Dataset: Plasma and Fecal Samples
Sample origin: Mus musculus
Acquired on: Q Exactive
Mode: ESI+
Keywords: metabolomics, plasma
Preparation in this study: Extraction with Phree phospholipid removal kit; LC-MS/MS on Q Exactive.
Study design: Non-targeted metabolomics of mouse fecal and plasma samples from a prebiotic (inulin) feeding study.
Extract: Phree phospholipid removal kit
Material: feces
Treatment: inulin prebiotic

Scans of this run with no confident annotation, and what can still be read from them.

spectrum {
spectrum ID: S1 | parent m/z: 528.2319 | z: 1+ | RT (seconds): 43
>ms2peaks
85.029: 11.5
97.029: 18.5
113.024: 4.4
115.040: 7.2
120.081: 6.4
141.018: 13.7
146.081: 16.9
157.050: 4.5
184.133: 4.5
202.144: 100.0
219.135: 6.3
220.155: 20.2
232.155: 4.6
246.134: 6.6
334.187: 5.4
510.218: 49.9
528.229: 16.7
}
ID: Ion C21H38NO14+, likely [M+H]+ of C21H37NO14; structure open. Estimated probability 0.75.
Peaks:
  85.029 C4H5O2+
  97.029 C5H5O2+
  113.024 C5H5O3+
  115.040 C5H7O3+
  120.081 C8H10N+
  141.018 C6H5O4+
  146.081 C6H12NO3+
  157.050 C7H9O4+
  184.133 C10H18NO2+
  202.144 C10H20NO3+
  220.155 C10H22NO4+
  232.155 C11H22NO4+
  246.134 C11H20NO5+
  334.187 C15H28NO7+
  510.218 C21H36NO13+
  528.229 precursor

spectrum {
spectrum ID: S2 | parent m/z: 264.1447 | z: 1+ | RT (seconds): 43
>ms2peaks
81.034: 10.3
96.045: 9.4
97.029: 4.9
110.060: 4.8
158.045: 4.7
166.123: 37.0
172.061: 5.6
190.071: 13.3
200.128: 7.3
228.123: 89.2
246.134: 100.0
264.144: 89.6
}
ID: Tentatively 3,4,5,6-tetrahydroxy-N-(3-methylbutyl)oxane-2-carboxamide, CC(C)CCNC(=O)C1OC(O)C(O)C(O)C1O or a related isomer (C11H21NO6, [M+H]+). Class: Organooxygen compounds. Estimated probability 0.58.
Structure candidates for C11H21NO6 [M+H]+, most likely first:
  3,4,5,6-tetrahydroxy-N-(3-methylbutyl)oxane-2-carboxamide, CC(C)CCNC(=O)C1OC(O)C(O)C(O)C1O (0.58)
  3,4,5,6-tetrahydroxy-N-pentyloxane-2-carboxamide, CCCCCNC(=O)C1OC(O)C(O)C(O)C1O (0.15)
  none of these (0.27)
Peaks:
  81.034 C5H5O+
  96.045 C5H6NO+
  97.029 C5H5O2+
  110.060 C6H8NO+
  166.123 C10H16NO+
  190.071 C7H12NO5+
  200.128 C10H18NO3+
  228.123 C11H18NO4+
  246.134 C11H20NO5+
  264.144 precursor

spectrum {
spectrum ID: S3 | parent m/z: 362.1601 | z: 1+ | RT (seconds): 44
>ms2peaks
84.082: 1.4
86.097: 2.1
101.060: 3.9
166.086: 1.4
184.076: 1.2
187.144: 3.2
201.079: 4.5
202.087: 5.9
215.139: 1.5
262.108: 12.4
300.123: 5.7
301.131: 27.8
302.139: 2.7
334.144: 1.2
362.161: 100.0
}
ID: By mass alone: 101.060 C5H9O2+, 86.097 C5H12N+, 84.082 C5H10N+. No confident formula. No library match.

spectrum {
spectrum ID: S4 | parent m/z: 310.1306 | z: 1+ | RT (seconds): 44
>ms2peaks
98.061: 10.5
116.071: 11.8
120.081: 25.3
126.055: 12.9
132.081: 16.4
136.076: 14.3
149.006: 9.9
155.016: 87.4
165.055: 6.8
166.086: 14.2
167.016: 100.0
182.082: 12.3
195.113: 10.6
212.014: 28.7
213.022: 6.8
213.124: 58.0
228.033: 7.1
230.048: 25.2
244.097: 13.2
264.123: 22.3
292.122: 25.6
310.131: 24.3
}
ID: By mass alone: 136.076 C8H10NO+, 132.081 C9H10N+, 126.055 C6H8NO2+, 120.081 C8H10N+, 116.071 C5H10NO2+, 98.061 C5H8NO+. No confident formula. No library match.

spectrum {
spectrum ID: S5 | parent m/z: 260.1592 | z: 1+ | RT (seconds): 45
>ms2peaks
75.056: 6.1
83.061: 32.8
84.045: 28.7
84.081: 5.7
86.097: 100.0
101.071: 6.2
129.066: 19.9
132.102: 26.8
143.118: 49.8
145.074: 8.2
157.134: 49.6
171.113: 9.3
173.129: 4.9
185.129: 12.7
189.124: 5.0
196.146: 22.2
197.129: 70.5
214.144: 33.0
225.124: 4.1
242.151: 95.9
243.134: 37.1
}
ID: Ion C11H22N3O4+, likely [M+H]+ of C11H21N3O4; structure open. Class: Carboxylic acids and derivatives. This scan alone may not settle the call. Estimated probability 0.91.
Structure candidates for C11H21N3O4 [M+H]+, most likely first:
  Gln-Ile, CCC(C)C(NC(=O)C(N)CCC(N)=O)C(=O)O (0.09)
  Gln-Leu, CC(C)CC(NC(=O)C(N)CCC(N)=O)C(=O)O (0.05)
  none of these (0.86)
Peaks:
  75.056 C2H7N2O+
  83.061 C4H7N2+
  84.045 C4H6NO+
  84.081 C5H10N+
  86.097 C5H12N+
  101.071 C4H9N2O+
  129.066 C5H9N2O2+
  132.102 C6H14NO2+
  143.118 C7H15N2O+
  157.134 C8H17N2O+
  171.113 C8H15N2O2+
  173.129 C8H17N2O2+
  185.129 C9H17N2O2+
  189.124 C8H17N2O3+
  197.129 C10H17N2O2+
  225.124 C11H17N2O3+
  242.151 C11H20N3O3+
  243.134 C11H19N2O4+

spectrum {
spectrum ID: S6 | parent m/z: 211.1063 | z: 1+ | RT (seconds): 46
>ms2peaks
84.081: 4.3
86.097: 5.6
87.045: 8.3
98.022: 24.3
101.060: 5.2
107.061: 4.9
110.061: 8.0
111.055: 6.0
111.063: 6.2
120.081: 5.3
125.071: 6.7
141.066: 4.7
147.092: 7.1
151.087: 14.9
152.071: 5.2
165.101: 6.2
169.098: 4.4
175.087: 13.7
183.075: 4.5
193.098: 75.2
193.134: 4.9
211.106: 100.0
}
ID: Tentative composition C8H16N2NaO3+.

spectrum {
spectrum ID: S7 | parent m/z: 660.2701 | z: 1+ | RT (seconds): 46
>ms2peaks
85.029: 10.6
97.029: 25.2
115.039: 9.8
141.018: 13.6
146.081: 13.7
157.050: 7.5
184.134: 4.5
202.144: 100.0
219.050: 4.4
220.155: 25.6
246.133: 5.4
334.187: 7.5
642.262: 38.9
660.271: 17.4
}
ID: Precursor loses H2O to 642.262. Ranked ion formulas (unconfirmed): C26H46NO18+ 0.73; C39H38N3O7+ 0.12. Assuming C26H46NO18+: assigned ions: 642.262 C26H44NO17+, 334.187 C15H28NO7+, 246.133 C11H20NO5+, 220.155 C10H22NO4+, 219.050 C8H11O7+, 202.144 C10H20NO3+, 184.134 C10H18NO2+, 157.050 C7H9O4+, 146.081 C6H12NO3+, 141.018 C6H5O4+, 115.039 C5H7O3+, 97.029 C5H5O2+, 85.029 C4H5O2+. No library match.

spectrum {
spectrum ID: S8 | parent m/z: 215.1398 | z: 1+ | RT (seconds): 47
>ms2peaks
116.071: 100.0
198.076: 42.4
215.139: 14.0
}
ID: Ion C10H19N2O3+, likely [M+H]+ of C10H18N2O3; structure open. Estimated probability 0.81.
Structure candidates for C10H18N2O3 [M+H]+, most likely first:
  Valylproline, CC(C)C(N)C(=O)N1CCCC1C(=O)O (0.11)
  none of these (0.89)
Peaks:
  116.071 C5H10NO2+
  215.139 precursor

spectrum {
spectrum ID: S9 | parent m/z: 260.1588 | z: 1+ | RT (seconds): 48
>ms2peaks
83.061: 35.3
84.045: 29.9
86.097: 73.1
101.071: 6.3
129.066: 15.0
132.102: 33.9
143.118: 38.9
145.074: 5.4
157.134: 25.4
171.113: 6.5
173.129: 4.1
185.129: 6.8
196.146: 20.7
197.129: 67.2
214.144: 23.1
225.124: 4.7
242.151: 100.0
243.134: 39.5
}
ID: By mass alone: 143.118 C7H15N2O+, 132.102 C6H14NO2+, 129.066 C5H9N2O2+, 86.097 C5H12N+. No confident formula. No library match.

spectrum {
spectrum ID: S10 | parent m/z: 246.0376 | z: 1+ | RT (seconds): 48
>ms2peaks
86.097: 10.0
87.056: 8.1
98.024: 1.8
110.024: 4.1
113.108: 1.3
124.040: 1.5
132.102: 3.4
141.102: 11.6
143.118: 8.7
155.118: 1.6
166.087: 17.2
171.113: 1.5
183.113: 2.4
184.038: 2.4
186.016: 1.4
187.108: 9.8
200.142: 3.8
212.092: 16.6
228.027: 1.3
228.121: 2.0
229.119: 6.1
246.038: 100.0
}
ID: Composition C10H9NNaO5+; not identified further. Another ion of the same compound would help confirm this.

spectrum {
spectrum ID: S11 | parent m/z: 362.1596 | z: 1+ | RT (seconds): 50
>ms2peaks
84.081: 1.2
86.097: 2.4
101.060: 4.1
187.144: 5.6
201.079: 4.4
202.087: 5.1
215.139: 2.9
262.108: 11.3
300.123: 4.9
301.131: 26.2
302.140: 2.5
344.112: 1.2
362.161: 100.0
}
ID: By mass alone: 101.060 C5H9O2+, 86.097 C5H12N+. No confident formula. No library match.

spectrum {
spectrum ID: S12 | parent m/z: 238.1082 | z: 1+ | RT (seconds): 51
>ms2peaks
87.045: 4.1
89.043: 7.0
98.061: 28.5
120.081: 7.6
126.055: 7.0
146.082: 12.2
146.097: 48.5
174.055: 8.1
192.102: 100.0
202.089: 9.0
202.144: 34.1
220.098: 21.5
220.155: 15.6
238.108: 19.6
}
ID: Ion C12H16NO4+, likely [M+H]+ of C12H15NO4; structure open. Estimated probability 0.74.
Peaks:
  87.045 C4H7O2+
  98.061 C5H8NO+
  120.081 C8H10N+
  126.055 C6H8NO2+
  146.082 C6H12NO3+
  146.097 C10H12N+
  174.055 C10H8NO2+
  192.102 C11H14NO2+
  220.098 C12H14NO3+
  238.108 precursor

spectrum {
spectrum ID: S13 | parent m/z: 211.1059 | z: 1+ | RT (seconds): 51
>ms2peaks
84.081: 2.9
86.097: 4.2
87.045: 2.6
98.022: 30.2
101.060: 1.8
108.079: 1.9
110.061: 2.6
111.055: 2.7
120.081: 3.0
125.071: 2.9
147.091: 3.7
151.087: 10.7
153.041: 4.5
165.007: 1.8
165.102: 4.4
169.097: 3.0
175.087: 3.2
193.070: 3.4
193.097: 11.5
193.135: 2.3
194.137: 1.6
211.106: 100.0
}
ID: Tentative composition C8H16N2NaO3+. Estimated probability 0.59.
Peaks:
  84.081 C5H10N+
  86.097 C5H12N+
  87.045 C4H7O2+
  98.022 C2H5NNaO2+
  101.060 C5H9O2+
  108.079 C5H11NNa+
  110.061 C6H8NO+
  111.055 C5H7N2O+
  120.081 C8H10N+
  125.071 C6H9N2O+
  151.087 C8H11N2O+
  169.097 C8H13N2O2+
  211.106 precursor

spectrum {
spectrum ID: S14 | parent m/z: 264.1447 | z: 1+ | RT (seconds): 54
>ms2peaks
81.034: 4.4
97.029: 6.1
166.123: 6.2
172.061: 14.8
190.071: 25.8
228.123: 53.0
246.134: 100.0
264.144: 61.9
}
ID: Tentatively 3,4,5,6-tetrahydroxy-N-(3-methylbutyl)oxane-2-carboxamide, CC(C)CCNC(=O)C1OC(O)C(O)C(O)C1O or a related isomer (C11H21NO6, [M+H]+). Class: Organooxygen compounds. Estimated probability 0.58.
Structure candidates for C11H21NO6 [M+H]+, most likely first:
  3,4,5,6-tetrahydroxy-N-(3-methylbutyl)oxane-2-carboxamide, CC(C)CCNC(=O)C1OC(O)C(O)C(O)C1O (0.58)
  3,4,5,6-tetrahydroxy-N-pentyloxane-2-carboxamide, CCCCCNC(=O)C1OC(O)C(O)C(O)C1O (0.15)
  none of these (0.27)
Peaks:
  81.034 C5H5O+
  97.029 C5H5O2+
  166.123 C10H16NO+
  190.071 C7H12NO5+
  228.123 C11H18NO4+
  246.134 C11H20NO5+
  264.144 precursor

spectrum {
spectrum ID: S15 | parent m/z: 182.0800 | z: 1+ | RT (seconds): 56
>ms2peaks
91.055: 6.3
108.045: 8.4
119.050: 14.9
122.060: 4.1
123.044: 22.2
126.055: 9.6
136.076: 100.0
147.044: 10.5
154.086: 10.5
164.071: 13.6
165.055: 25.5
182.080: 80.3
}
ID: Tentative composition C7H13NNaO3+. This spectrum alone may not be enough to confirm it.

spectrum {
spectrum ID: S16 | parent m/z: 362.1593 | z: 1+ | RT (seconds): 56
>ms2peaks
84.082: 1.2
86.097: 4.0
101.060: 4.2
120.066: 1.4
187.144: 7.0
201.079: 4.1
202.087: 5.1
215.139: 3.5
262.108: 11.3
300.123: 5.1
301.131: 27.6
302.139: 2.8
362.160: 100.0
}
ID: Precursor loses C2H4O2 to 302.139. By mass alone: 120.066 C4H10NO3+, 101.060 C5H9O2+, 86.097 C5H12N+. No confident formula. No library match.

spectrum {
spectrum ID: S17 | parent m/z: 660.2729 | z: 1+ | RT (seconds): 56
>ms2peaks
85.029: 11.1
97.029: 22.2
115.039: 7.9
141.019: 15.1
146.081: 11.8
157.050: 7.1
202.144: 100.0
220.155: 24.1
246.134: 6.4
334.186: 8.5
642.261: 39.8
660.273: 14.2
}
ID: Precursor loses H2O to 642.261. Ranked ion formulas (unconfirmed): C26H46NO18+ 0.63; C37H43NO8P+ 0.24. Assuming C26H46NO18+: fragments: 642.261 C26H44NO17+, 334.186 C15H28NO7+, 246.134 C11H20NO5+, 220.155 C10H22NO4+, 202.144 C10H20NO3+, 157.050 C7H9O4+, 146.081 C6H12NO3+, 141.019 C6H5O4+, 115.039 C5H7O3+, 97.029 C5H5O2+, 85.029 C4H5O2+. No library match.

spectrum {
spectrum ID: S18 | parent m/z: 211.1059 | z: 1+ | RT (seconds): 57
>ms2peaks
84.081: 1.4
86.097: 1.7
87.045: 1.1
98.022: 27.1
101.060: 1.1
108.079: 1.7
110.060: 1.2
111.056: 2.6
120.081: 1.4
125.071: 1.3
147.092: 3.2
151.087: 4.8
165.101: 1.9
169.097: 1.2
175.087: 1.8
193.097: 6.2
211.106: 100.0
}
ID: Tentative composition C8H16N2NaO3+. Estimated probability 0.59.
Peaks:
  84.081 C5H10N+
  86.097 C5H12N+
  87.045 C4H7O2+
  98.022 C2H5NNaO2+
  101.060 C5H9O2+
  108.079 C5H11NNa+
  110.060 C6H8NO+
  111.056 C5H7N2O+
  120.081 C8H10N+
  125.071 C6H9N2O+
  151.087 C8H11N2O+
  169.097 C8H13N2O2+
  211.106 precursor

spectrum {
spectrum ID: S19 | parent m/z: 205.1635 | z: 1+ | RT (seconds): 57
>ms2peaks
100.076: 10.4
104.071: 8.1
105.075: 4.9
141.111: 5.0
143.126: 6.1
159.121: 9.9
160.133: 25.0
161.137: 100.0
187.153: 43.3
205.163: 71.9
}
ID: Composition C10H22NO3+; not identified further. What was isolated is the M+1 isotope of that ion.

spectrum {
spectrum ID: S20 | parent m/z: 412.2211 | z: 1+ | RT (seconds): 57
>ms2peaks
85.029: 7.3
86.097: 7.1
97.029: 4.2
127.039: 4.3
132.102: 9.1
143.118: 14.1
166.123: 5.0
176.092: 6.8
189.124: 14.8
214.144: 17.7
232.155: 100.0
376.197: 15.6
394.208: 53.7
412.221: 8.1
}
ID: Tentative composition C17H34NO10+. Estimated probability 0.56.
Peaks:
  85.029 C4H5O2+
  86.097 C5H12N+
  97.029 C5H5O2+
  127.039 C6H7O3+
  132.102 C6H14NO2+
  166.123 C10H16NO+
  176.092 C7H14NO4+
  214.144 C11H20NO3+
  232.155 C11H22NO4+
  376.197 C17H30NO8+
  394.208 C17H32NO9+
  412.221 precursor

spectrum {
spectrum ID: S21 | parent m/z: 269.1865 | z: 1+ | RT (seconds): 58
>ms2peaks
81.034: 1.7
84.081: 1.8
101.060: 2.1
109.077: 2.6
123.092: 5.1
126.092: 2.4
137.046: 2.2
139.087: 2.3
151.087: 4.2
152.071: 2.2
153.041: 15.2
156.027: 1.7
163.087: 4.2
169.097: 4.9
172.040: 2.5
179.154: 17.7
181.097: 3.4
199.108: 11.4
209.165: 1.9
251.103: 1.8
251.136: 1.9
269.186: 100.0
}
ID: Precursor loses C2H4O2 to 209.165. By mass alone: 126.092 C7H12NO+, 123.092 C7H11N2+, 109.077 C6H9N2+, 101.060 C5H9O2+, 84.081 C5H10N+, 81.034 C5H5O+. No confident formula. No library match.

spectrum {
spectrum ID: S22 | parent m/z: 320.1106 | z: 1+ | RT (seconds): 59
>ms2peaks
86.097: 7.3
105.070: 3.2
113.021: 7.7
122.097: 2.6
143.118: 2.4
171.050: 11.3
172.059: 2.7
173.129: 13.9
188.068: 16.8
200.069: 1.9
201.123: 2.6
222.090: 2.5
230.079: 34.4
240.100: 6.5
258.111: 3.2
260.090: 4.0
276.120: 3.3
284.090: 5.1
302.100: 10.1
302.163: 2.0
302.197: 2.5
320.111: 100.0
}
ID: Likely O=C(O)C(Cc1ccccc1)NCC(=O)C(O)C(O)CO (C14H19NO6, [M+Na]+). Class: Carboxylic acids and derivatives. Estimated probability 0.70.
Structure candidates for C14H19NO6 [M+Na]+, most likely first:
  O=C(O)C(Cc1ccccc1)NCC(=O)C(O)C(O)CO (0.70)
  O=C(O)C(Cc1ccccc1)NC1OC(CO)C(O)C1O (0.03)
  O=C(O)C(Cc1ccccc1)NCC1(O)OCC(O)C1O (0.03)
  none of these (0.24)
Peaks:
  86.097 C5H12N+
  105.070 C8H9+
  113.021 C3H6NaO3+
  122.097 C8H12N+
  172.059 C5H11NNaO4+
  188.068 C9H11NNaO2+
  200.069 C10H11NNaO2+
  230.079 C11H13NNaO3+
  240.100 C13H15NNaO2+
  258.111 C13H17NNaO3+
  260.090 C12H15NNaO4+
  276.120 C13H19NNaO4+
  302.100 C14H17NNaO5+
  320.111 precursor
